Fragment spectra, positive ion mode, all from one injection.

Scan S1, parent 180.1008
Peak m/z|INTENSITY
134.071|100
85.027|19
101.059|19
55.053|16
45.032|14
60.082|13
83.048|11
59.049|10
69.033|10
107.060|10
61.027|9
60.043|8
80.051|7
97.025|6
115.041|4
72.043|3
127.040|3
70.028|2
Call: Ranked ion formulas (unconfirmed): C10H14NO2+ (91% of fragment height). Top candidate: [M+H]+ of C10H13NO2. Under C10H14NO2+: fragment formulas: 101.059 C5H9O2+, 85.027 C4H5O2+, 83.048 C5H7O+, 80.051 C5H6N+, 69.033 C4H5O+, 61.027 C2H5O2+, 60.082 C3H10N+, 60.043 C2H6NO+, 59.049 C3H7O+, 55.053 C4H7+, 45.032 C2H5O+. Retention 365 s.

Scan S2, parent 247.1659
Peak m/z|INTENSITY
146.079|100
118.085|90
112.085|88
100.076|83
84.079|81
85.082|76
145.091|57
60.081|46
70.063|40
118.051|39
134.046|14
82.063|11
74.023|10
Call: Small ions: 118.085 C5H12NO2+, 84.079 C5H10N+, 74.023 C2H4NO2+, 70.063 C4H8N+, 60.081 C3H10N+. Retention 365 s.

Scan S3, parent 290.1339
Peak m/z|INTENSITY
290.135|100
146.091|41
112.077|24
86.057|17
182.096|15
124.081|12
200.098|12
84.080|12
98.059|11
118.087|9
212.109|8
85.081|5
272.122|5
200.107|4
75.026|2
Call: Precursor loses H2O to 272.122. Small ions: 118.087 C5H12NO2+, 84.080 C5H10N+. Retention 366 s.

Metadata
Preparation in this study: UPLC-QTOF-MS of vinegar, positive mode.
Study design: Metabolites in vinegar were profiled by UPLC-QTOF-MS.
This injection: run type: pooled QC; method: positive mode UPLC-QTOF
Title: Analysis of metabolites in vinegar using UPLC-Qtof-MS
